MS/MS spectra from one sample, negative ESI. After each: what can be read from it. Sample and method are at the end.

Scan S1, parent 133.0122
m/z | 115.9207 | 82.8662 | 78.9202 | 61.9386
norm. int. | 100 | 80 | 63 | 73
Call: Reads as inorganic or metal-containing ion. Elutes at 2.8 min. Collision energy 57.

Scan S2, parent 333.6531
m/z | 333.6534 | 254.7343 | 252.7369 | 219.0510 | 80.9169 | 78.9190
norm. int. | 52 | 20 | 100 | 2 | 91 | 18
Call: Reads as inorganic or metal-containing ion. Elutes at 4.2 min. Collision energy 57.

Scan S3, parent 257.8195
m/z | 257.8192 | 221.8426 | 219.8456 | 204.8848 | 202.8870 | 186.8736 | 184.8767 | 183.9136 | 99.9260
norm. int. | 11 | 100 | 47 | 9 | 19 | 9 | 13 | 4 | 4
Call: Reads as inorganic or metal-containing ion. Elutes at 2.4 min. Collision energy 57.

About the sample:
Source given for the study: Eggerthella lenta
Instrument: Thermo Q Exactive HF hybrid Orbitrap
Run details: strain: 2243; time: 44; sample: HR_2243_TP3i_3
Data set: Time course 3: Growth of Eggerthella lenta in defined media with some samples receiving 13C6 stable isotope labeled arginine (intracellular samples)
